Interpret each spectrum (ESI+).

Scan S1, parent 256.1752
89.0602 | 100 = C4H9O2+
90.0634 | 6
123.1169 | 3
133.0859 | 68 = C6H13O3+
134.0894 | 6
151.0964 | 6 = C6H15O4+
171.0853 | 4
177.1120 | 11 = C8H17O4+ (loss of C2H9NO2)
195.1225 | 4
215.0366 | 7
239.1486 | 73 = C10H23O6+ (loss of NH3)
240.1520 | 9
[M+NH4]+ of C10H22O6, probably pentaethylene glycol, OCCOCCOCCOCCOCCO. Eluted at 1.0 min.
Chance of each structure for C10H22O6 [M+NH4]+: pentaethylene glycol, OCCOCCOCCOCCOCCO: 0.90; other: 0.10

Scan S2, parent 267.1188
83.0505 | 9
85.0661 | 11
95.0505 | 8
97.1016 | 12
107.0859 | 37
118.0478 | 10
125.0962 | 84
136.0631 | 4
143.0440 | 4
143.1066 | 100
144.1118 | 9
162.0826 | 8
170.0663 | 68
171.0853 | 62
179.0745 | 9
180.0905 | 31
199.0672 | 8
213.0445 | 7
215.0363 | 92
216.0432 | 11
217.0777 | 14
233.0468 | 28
Fragments with one fitting formula: 143.1066 C8H15O2+, 107.0859 C8H11+, 97.1016 C7H13+. Eluted at 1.0 min.

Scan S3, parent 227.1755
86.0970 | 4 = C5H12N+
93.0713 | 3
95.0497 | 3 = C6H7O+
95.0869 | 3
96.0812 | 19 = C6H10N+
99.0445 | 3 = C5H7O2+
107.0860 | 3 = C8H11+
109.0663 | 5
111.0809 | 3 = C7H11O+
113.1076 | 3 = C6H13N2+
114.0916 | 15 = C6H12NO+
116.0708 | 10 = C5H10NO2+
123.0806 | 4
125.0962 | 3
149.0618 | 3
151.0774 | 5
165.0931 | 3
167.0701 | 17
169.0883 | 4
209.1650 | 22 = C12H21N2O+ (loss of H2O)
210.1682 | 4
227.1753 | 100 = C12H23N2O2+ (precursor)
The ion is C12H23N2O2+. This scan alone may not settle the call. Eluted at 1.0 min.

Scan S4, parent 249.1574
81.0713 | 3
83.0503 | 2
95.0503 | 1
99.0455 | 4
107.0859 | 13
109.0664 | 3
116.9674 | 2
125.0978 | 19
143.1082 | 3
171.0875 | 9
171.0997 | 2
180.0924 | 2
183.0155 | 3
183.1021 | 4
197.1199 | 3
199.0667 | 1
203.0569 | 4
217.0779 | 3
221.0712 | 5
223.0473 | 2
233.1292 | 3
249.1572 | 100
The ion is C12H22N2NaO2+. This scan alone may not settle the call. Eluted at 1.0 min.

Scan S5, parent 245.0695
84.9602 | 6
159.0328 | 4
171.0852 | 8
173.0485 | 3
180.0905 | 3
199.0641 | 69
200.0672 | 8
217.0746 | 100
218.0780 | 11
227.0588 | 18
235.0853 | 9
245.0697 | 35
Likely metal adduct ion. Eluted at 1.0 min.

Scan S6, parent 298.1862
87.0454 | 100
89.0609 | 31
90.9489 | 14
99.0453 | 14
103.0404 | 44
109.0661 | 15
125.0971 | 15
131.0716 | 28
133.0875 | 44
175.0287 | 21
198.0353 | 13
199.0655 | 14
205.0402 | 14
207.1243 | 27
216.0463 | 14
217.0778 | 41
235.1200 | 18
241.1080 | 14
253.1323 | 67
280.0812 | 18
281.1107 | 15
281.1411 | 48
The ion is C12H28NO7+. This scan alone may not settle the call. Eluted at 1.0 min.

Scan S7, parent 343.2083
87.0455 | 4
105.0338 | 12 = C7H5O+
107.0872 | 4
125.0962 | 14
137.0609 | 4
143.1086 | 11
163.0752 | 17 = C10H11O2+
181.0520 | 31
183.0991 | 100 = C8H16NaO3+
184.1027 | 11
185.0148 | 5
199.0642 | 7
203.0257 | 23
203.0889 | 5 = C7H16NaO5+
215.0398 | 6
217.0745 | 12
221.0358 | 9
221.0524 | 6
265.1063 | 6
327.1175 | 11
327.1789 | 4 = C15H28NaO6+ (loss of CH4)
Ion formula probably C16H32NaO6+. Eluted at 1.0 min.

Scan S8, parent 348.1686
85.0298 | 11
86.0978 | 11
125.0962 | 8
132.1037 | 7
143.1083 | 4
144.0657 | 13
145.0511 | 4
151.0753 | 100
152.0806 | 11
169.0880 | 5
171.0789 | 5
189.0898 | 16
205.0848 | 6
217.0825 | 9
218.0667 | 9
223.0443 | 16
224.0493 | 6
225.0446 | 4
Fragments with one fitting formula: 144.0657 C6H10NO3+. Eluted at 1.0 min.

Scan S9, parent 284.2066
89.0602 | 59 = C4H9O2+
133.0860 | 53 = C6H13O3+
134.0893 | 4
151.0965 | 5 = C6H15O4+
177.1120 | 8
195.1226 | 4
206.0695 | 3
239.1487 | 100 = C10H23O6+ (loss of C2H7N)
240.1521 | 14
Tentatively 3,6,9,12,15-Pentaoxaheptadecan-1-ol, CCOCCOCCOCCOCCOCCO (C12H26O6, [M+NH4]+). Eluted at 1.0 min.
Chance of each structure for C12H26O6 [M+NH4]+: 3,6,9,12,15-Pentaoxaheptadecan-1-ol, CCOCCOCCOCCOCCOCCO: 0.55; other: 0.45

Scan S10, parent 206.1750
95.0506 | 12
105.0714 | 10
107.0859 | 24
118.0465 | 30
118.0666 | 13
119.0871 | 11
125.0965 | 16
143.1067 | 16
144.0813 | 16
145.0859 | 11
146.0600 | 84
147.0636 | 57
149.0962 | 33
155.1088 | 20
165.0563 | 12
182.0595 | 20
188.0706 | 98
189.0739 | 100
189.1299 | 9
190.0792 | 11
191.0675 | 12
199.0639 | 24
Ion formula probably C10H24NO3+. Much of the strong signal is not assigned to this ion. Eluted at 1.0 min.

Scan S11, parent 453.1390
123.0442 | 52 = C7H7O2+
124.0478 | 4
139.0389 | 100 = C7H7O3+
140.0423 | 7
147.0441 | 13 = C9H7O2+
151.0393 | 4 = C8H7O3+
165.0546 | 21 = C9H9O3+
181.0494 | 3
207.0649 | 7 = C11H11O4+
291.0856 | 30 = C15H15O6+
292.0944 | 6
[M+H]+ of C21H24O11; a weak lead is Catechin 7-O-glucopyranoside, OCC1OC(Oc2cc(O)c3c(c2)OC(c2ccc(O)c(O)c2)C(O)C3)C(O)C(O)C1O or something close to it. Eluted at 1.0 min.
Chance of each structure for C21H24O11 [M+H]+: Catechin 7-O-glucopyranoside, OCC1OC(Oc2cc(O)c3c(c2)OC(c2ccc(O)c(O)c2)C(O)C3)C(O)C(O)C1O: 0.50; Catechin-5-O-glucoside, OCC1OC(Oc2cc(O)cc3c2CC(O)C(c2ccc(O)c(O)c2)O3)C(O)C(O)C1O: 0.17; Catechin 4'-O-glucopyranoside, OCC1OC(Oc2ccc(C3Oc4cc(O)cc(O)c4CC3O)cc2O)C(O)C(O)C1O: 0.07; Catechin 3'-glucoside, OCC1OC(Oc2cc(C3Oc4cc(O)cc(O)c4CC3O)ccc2O)C(O)C(O)C1O: 0.05; other: 0.21

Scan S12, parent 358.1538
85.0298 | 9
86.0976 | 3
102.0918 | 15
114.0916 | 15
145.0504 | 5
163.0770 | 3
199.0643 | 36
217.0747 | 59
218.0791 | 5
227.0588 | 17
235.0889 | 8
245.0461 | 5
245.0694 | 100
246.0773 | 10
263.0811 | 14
Fragments with one fitting formula: 114.0916 C6H12NO+, 102.0918 C5H12NO+. Eluted at 1.1 min.

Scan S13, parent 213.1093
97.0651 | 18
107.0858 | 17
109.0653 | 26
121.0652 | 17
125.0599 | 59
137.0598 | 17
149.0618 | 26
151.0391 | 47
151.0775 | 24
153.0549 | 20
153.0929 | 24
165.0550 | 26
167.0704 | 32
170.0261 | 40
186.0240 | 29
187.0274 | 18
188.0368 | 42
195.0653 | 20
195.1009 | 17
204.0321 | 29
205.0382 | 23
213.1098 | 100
Ion formula probably C9H18NaO4+. Much of the strong signal is not assigned to this ion. Eluted at 1.1 min.

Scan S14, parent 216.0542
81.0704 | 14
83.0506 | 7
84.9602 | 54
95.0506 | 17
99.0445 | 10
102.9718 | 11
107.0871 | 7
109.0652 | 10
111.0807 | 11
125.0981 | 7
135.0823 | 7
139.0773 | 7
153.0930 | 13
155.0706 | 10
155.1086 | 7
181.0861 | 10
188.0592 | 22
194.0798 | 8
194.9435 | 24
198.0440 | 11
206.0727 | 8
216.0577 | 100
Neutral losses: H2O to 198.0440, CO to 188.0592. Fragments with one fitting formula: 155.0706 C8H11O3+, 111.0807 C7H11O+, 109.0652 C7H9O+, 99.0445 C5H7O2+, 81.0704 C6H9+. Eluted at 1.1 min.

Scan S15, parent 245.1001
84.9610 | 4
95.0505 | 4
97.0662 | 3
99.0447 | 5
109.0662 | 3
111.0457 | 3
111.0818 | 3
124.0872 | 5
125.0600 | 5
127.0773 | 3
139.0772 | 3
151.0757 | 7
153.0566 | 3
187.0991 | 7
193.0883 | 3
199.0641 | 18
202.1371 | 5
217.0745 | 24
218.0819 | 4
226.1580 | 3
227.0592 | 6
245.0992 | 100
Ion formula probably C9H18NaO6+. This ion alone may not settle the call. Eluted at 1.1 min.

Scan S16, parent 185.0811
79.0548 | 31 = C6H7+
81.0705 | 40 = C6H9+
85.0653 | 54 = C5H9O+
93.0704 | 33 = C7H9+ (loss of C2H4O4)
95.0860 | 48 = C7H11+ (loss of C2H2O4)
97.0653 | 43 = C6H9O+ (loss of C3H4O3)
107.0859 | 37 = C8H11+ (loss of CH2O4)
109.0651 | 75 = C7H9O+ (loss of C2H4O3)
111.0820 | 47
121.0650 | 50 = C8H9O+ (loss of CH2O2 + H2O)
123.0805 | 66
125.0599 | 100 = C7H9O2+ (loss of C2H4O2)
125.0978 | 32
128.1071 | 53
139.0771 | 39
149.0616 | 31
151.0753 | 60
153.0547 | 50 = C8H9O3+ (loss of CH4O)
163.9402 | 31
167.0727 | 32
167.1067 | 42
185.0808 | 32 = C9H13O4+ (precursor)
Ion C9H13O4+, likely [M+H]+ of C9H12O4; structure open. Eluted at 1.2 min.

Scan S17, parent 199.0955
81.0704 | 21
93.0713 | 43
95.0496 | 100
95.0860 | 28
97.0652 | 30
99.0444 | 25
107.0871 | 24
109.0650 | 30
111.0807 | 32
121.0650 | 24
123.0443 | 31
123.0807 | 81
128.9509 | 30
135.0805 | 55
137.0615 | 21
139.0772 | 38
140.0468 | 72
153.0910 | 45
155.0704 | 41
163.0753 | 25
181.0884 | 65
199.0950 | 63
Neutral losses: 2 H2O to 163.0753, CH2O2 to 153.0910. Fragments with one fitting formula: 155.0704 C8H11O3+, 123.0443 C7H7O2+, 121.0650 C8H9O+, 111.0807 C7H11O+, 109.0650 C7H9O+, 99.0444 C5H7O2+, 97.0652 C6H9O+, 95.0860 C7H11+, 95.0496 C6H7O+, 81.0704 C6H9+. Eluted at 1.2 min.

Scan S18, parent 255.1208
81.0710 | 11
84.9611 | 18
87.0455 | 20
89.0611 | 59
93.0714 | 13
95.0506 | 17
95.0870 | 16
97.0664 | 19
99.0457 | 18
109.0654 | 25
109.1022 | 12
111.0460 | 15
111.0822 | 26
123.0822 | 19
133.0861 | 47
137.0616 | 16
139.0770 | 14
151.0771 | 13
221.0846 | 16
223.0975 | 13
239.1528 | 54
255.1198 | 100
Fragments with one fitting formula: 133.0861 C6H13O3+. Often a marker: 133.0861 (polyethylene glycol unit); isomers are possible. Eluted at 1.2 min.

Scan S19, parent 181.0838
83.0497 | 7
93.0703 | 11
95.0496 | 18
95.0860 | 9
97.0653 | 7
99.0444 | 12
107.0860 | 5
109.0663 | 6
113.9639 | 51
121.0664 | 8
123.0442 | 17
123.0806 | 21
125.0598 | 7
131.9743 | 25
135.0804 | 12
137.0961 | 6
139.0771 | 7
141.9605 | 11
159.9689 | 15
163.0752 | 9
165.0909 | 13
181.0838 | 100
Ion formula probably C8H14NaO3+. The call may need more than this one scan. Eluted at 1.2 min.

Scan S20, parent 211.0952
81.0706 | 13 = C6H9+
93.0704 | 17 = C7H9+
95.0505 | 16
95.0860 | 20 = C7H11+
99.0444 | 21 = C5H7O2+
105.0339 | 55 = C7H5O+
109.0664 | 15
111.0809 | 16 = C7H11O+
123.0807 | 17
125.0599 | 14 = C7H9O2+ (loss of C4H6O2)
135.0808 | 13
137.0615 | 12
149.0597 | 100 = C9H9O2+ (loss of C2H6O2)
149.0970 | 13
150.0651 | 12
151.0391 | 12 = C8H7O3+ (loss of C3H8O)
151.0774 | 14
153.0910 | 31 = C9H13O2+ (loss of C2H2O2)
167.0701 | 19 = C9H11O3+ (loss of C2H4O)
193.0856 | 12 = C11H13O3+ (loss of H2O)
195.1014 | 11
211.0943 | 38 = C11H15O4+ (precursor)
Tentatively 2-(2-Hydroxyethoxy)ethyl benzoate, O=C(OCCOCCO)c1ccccc1 (C11H14O4, [M+H]+). Eluted at 1.2 min.
Chance of each structure for C11H14O4 [M+H]+: 2-(2-Hydroxyethoxy)ethyl benzoate, O=C(OCCOCCO)c1ccccc1: 0.53; other: 0.47

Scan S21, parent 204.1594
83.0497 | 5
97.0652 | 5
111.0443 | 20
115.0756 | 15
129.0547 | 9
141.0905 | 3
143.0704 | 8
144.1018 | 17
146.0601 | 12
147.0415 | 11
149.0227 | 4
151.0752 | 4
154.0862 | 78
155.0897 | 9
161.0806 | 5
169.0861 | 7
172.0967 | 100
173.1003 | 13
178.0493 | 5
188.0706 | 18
Ion formula probably C10H22NO3+. This scan alone may not settle the call. Much of the strong signal is not assigned to this ion. Eluted at 1.2 min.

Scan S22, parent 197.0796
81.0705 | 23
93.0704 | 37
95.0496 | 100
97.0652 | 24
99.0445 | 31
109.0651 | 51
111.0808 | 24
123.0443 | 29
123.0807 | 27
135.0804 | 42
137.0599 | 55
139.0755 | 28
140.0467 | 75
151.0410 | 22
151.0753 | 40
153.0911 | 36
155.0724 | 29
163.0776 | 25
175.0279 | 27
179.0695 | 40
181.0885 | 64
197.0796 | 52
Neutral losses: H2O to 179.0695, CO2 to 153.0911, CH2O2 to 151.0753. Fragments with one fitting formula: 123.0443 C7H7O2+, 111.0808 C7H11O+, 109.0651 C7H9O+, 99.0445 C5H7O2+, 97.0652 C6H9O+, 95.0496 C6H7O+, 93.0704 C7H9+, 81.0705 C6H9+. Eluted at 1.3 min.

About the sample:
Listed for the study as a whole: Homo sapiens, environmental samples
Mass spectrometer: Orbitrap (Q-Exactive)
Preparation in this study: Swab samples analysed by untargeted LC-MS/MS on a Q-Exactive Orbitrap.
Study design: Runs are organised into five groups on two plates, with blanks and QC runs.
Material: swab
Accession: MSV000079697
